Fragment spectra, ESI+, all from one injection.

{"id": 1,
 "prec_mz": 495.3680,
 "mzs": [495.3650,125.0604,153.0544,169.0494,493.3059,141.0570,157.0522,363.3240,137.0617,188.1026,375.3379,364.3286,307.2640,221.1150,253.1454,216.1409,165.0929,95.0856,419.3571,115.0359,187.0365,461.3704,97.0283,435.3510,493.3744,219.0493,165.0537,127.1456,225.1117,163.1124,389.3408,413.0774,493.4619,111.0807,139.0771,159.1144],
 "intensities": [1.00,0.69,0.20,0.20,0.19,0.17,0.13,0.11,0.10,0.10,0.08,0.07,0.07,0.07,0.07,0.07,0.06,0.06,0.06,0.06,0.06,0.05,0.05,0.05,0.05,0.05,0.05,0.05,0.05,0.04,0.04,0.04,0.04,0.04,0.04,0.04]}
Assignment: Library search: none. No formula scored well. Losses from the precursor: C5H8O4 to 363.3240. By mass alone: 153.0544 C8H9O3+, 97.0283 C5H5O2+, 95.0856 C7H11+. Elutes at 12.3 min.

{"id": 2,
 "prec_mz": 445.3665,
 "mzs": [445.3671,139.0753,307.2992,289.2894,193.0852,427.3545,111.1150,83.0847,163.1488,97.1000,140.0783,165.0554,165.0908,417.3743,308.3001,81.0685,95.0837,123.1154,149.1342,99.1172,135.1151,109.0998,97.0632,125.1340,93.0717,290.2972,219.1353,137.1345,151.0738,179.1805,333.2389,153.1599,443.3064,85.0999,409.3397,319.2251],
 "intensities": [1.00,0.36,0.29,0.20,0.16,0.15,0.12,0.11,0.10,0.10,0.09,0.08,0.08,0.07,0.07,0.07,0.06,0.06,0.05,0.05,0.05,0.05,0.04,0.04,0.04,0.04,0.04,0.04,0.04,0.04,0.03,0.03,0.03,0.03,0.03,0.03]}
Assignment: Composition C29H49O3+; not identified further. This scan alone may not settle the call. Estimated probability 0.96. Elutes at 12.3 min.
Chance of each structure for C29H48O3 [M+H]+: CC(=CCC1=C(C)C(=O)C2(C)OC2(C)C1=O)CCCC(C)CCCC(C)CCCC(C)C, p=7%; Cc1c(C)c2c(c(C=O)c1O)CCC(C)(CCCC(C)CCCC(C)CCCC(C)C)O2, p=3%; other, p=90%
Assigned peaks: m/z 83.0847 C6H11+; m/z 85.0999 C6H13+; m/z 97.1000 C7H13+; m/z 99.1172 C7H15+; m/z 109.0998 C8H13+; m/z 123.1154 C9H15+; m/z 139.0753 C8H11O2+; m/z 151.0738 C9H11O2+; m/z 165.0908 C10H13O2+; m/z 193.0852 C11H13O3+; m/z 307.2992 C21H39O+; m/z 319.2251 C20H31O3+; m/z 427.3545 C29H47O2+; m/z 445.3671 precursor

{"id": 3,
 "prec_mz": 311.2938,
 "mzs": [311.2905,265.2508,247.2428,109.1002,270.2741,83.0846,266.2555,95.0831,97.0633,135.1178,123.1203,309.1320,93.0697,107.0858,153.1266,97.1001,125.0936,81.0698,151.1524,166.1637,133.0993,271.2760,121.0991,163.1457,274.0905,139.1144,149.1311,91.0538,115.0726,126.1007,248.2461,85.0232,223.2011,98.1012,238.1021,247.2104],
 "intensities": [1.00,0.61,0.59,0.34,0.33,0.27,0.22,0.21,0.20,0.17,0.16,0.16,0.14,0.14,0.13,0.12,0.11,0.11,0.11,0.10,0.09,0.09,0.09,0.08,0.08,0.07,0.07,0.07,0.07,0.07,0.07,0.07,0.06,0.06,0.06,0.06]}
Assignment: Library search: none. No formula scored well. Losses from the precursor: C2H6O to 265.2508. By mass alone: 153.1266 C10H17O+, 109.1002 C8H13+, 93.0697 C7H9+, 91.0538 C7H7+, 81.0698 C6H9+. Elutes at 12.3 min.

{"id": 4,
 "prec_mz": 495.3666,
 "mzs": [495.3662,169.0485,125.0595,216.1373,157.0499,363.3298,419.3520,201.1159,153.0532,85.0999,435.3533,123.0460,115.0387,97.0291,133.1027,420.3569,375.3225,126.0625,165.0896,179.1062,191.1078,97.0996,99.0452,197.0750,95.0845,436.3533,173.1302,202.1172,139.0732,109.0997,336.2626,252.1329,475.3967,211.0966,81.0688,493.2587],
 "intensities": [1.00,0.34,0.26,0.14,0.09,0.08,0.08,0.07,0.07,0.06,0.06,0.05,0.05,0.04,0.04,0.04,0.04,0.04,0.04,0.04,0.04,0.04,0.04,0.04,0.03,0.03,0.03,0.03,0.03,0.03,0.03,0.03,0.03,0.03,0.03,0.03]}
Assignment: Best ion formula, uncertain: C29H51O6+. Estimated probability 0.61. Elutes at 12.3 min.
Chance of each structure for C29H50O6 [M+H]+: CCC(C(C)C)C(O)C(O)C(C)C1CCC2C3CC(=O)C4(O)CC(O)C(O)CC4(C)C3CCC12C, p=14%; 28-homobrassinolide, CCC(C(C)C)C(O)C(O)C(C)C1CCC2C3COC(=O)C4CC(O)C(O)CC4(C)C3CCC12C, p=10%; CC(C(O)C(O)C(C)C(C)(C)C)C1CCC2C3COC(=O)C4CC(O)C(O)CC4(C)C3CCC12C, p=4%; other, p=72%
Assigned peaks: m/z 81.0688 C6H9+; m/z 85.0999 C6H13+; m/z 95.0845 C7H11+; m/z 115.0387 C5H7O3+; m/z 125.0595 C7H9O2+; m/z 153.0532 C8H9O3+; m/z 165.0896 C10H13O2+; m/z 169.0485 C8H9O4+; m/z 179.1062 C11H15O2+; m/z 420.3569 C27H48O3+•; m/z 495.3662 precursor

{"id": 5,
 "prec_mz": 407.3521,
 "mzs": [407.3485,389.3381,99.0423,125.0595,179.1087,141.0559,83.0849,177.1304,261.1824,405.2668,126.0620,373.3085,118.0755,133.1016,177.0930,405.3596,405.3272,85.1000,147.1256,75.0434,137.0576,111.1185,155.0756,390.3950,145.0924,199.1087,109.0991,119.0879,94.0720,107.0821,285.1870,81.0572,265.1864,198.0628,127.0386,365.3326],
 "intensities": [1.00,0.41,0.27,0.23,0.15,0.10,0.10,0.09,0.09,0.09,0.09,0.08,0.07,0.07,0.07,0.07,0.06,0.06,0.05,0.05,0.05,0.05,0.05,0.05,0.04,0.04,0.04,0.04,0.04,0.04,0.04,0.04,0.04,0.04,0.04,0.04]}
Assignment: Composition C26H47O3+; not identified further. This scan alone may not settle the call. Elutes at 12.3 min.

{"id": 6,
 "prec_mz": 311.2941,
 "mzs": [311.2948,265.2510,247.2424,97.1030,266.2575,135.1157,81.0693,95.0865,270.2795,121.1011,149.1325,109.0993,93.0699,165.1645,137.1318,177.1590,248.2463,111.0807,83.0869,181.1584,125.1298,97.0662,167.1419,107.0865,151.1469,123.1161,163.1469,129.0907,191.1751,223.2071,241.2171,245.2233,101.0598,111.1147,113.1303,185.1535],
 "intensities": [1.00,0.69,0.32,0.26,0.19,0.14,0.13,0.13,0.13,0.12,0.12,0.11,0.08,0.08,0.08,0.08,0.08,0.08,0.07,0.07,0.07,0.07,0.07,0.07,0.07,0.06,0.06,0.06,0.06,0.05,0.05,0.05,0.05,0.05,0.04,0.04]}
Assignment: Composition C20H39O2+; not identified further. This scan alone may not settle the call. Elutes at 12.3 min.

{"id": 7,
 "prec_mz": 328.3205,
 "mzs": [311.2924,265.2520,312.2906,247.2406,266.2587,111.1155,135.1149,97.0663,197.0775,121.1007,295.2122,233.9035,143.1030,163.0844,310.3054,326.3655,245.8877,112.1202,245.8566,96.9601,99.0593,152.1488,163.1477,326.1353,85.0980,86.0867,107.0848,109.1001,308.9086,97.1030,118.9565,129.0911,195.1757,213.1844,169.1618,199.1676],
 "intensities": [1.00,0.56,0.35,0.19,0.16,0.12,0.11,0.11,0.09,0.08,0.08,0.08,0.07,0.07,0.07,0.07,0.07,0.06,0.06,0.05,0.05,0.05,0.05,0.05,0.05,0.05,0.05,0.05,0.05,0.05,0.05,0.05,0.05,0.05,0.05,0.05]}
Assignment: Probably FA 18:1 ethyl ester, C20H38O2, as [M+NH4]+. Estimated probability 0.89. Elutes at 12.3 min.
Assigned peaks: m/z 107.0848 C8H11+; m/z 109.1001 C8H13+; m/z 111.1155 C8H15+; m/z 121.1007 C9H13+; m/z 129.0911 C7H13O2+; m/z 163.1477 C12H19+; m/z 199.1676 C12H23O2+; m/z 213.1844 C13H25O2+; m/z 247.2406 C18H31+; m/z 265.2520 C18H33O+; m/z 311.2924 C20H39O2+

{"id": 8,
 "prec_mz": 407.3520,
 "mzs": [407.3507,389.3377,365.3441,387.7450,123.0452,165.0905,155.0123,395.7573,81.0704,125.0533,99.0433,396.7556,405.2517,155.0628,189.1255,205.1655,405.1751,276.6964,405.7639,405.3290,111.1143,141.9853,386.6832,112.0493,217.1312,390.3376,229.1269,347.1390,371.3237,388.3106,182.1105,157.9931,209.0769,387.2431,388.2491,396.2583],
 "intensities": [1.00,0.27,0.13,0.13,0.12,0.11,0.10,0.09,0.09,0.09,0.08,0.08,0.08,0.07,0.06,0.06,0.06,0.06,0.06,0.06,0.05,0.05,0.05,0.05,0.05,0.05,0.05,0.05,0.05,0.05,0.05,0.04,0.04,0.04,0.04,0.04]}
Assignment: Best ion formula, uncertain: C26H47O3+. This scan alone may not settle the call. Elutes at 12.3 min.

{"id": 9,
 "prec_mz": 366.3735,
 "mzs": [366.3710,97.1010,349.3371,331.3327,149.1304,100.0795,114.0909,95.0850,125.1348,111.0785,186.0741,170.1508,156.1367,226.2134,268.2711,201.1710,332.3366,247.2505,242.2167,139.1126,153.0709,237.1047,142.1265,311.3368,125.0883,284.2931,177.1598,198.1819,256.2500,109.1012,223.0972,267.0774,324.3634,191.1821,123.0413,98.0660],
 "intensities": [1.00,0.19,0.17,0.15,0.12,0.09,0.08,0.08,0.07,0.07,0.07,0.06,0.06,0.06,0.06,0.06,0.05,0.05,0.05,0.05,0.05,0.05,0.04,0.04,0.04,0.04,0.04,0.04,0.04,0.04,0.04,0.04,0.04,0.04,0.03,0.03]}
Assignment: Best ion formula, uncertain: C24H48NO+. This scan alone may not settle the call. Elutes at 12.4 min.

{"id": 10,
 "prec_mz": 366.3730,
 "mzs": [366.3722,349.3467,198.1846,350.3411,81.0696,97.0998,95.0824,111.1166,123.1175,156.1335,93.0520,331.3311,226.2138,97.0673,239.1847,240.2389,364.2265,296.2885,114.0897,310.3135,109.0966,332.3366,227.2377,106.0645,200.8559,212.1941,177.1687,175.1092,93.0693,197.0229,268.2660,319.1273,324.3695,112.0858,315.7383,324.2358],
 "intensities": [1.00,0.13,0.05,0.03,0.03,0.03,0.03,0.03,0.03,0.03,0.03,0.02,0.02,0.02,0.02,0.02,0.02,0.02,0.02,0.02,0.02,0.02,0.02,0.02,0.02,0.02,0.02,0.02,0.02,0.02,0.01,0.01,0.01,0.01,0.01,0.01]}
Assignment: Best ion formula, uncertain: C24H48NO+. Elutes at 12.4 min.

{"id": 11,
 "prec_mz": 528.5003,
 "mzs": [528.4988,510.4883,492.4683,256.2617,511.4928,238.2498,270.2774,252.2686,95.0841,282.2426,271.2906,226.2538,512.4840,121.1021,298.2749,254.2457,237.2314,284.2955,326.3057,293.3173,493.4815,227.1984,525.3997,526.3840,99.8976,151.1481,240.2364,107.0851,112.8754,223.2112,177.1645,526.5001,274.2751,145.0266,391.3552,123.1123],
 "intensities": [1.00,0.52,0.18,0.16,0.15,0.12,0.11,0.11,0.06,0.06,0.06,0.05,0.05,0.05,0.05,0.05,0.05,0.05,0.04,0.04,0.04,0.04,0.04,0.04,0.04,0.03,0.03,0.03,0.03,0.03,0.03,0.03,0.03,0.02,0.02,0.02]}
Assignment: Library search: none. No formula scored well. Losses from the precursor: H2O to 510.4883. By mass alone: 107.0851 C8H11+. Elutes at 12.4 min.

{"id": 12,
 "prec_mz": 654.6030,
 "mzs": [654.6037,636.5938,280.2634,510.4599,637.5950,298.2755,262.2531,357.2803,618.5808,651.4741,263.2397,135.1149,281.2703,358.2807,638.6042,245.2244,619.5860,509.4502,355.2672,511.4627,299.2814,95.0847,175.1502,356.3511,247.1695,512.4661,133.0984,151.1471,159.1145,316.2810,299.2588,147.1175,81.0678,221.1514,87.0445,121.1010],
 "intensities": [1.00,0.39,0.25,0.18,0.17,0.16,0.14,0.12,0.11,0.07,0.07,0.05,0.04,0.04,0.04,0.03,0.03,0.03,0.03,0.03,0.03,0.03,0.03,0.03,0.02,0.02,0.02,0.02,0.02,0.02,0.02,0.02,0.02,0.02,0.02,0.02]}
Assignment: Composition C40H80NO5+; not identified further. Elutes at 12.4 min.

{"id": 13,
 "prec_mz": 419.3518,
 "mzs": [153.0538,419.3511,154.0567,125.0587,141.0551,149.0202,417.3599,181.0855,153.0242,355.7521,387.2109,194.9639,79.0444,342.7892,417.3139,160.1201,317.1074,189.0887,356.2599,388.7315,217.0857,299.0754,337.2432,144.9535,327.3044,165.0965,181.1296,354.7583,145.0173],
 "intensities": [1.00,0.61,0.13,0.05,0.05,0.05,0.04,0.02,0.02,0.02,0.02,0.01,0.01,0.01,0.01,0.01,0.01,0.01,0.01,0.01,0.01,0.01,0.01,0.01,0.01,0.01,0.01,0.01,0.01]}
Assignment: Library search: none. No formula scored well. By mass alone: 153.0538 C8H9O3+, 125.0587 C7H9O2+. Elutes at 12.4 min.

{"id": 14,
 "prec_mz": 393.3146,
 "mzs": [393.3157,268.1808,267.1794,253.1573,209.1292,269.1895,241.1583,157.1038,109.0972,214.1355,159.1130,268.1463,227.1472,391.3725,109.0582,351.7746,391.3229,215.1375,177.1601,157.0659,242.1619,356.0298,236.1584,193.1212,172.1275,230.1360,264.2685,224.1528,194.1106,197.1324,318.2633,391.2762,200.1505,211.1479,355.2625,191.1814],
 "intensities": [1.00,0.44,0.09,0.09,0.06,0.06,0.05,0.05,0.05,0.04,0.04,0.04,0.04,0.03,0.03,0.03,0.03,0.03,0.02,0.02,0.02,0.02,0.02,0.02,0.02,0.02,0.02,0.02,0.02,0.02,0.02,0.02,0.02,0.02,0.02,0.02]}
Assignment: Best ion formula, uncertain: C28H41O+. Estimated probability 0.86. Elutes at 12.5 min.
Chance of each structure: Ergosterol peroxide, CC(C)C(C)C=CC(C)C1CCC2C1(C)CCC1C23C=CC2(CC(O)CCC12C)OO3 as [M+H-2H2O]+, p=30%; 3beta,5alpha-dihydroxyergosta-7,22-dien-6-one, CC(C)C(C)C=CC(C)C1CCC2C3=CC(=O)C4(O)CC(O)CCC4(C)C3CCC21C as [M+H-2H2O]+, p=5%; C=C1C(=CC=C2CCCC3(C)C2CCC3C(C)C=CC=CC=O)CC(C)CC1C as [M+H]+, p=5%; other, p=60%
Assigned peaks: m/z 197.1324 C15H17+; m/z 211.1479 C16H19+; m/z 241.1583 C17H21O+; m/z 253.1573 C18H21O+; m/z 268.1808 C19H24O+•; m/z 269.1895 C19H25O+; m/z 393.3157 precursor

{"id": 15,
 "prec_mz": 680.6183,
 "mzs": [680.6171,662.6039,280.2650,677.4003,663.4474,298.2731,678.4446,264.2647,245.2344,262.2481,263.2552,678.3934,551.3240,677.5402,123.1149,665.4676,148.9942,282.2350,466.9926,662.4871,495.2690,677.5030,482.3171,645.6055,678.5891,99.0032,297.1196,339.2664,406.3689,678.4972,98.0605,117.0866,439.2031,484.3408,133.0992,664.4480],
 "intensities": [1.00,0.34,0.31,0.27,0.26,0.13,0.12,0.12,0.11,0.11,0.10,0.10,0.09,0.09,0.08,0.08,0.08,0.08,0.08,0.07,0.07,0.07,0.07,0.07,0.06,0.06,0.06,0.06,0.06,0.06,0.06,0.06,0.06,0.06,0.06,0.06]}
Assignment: Probably Cer 42:2;O4, C42H81NO5, as [M+H]+. Elutes at 12.6 min.

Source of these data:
Sample origin: Mus musculus
MS platform: maXis
Run details: health: autism spectrum disorder model
Data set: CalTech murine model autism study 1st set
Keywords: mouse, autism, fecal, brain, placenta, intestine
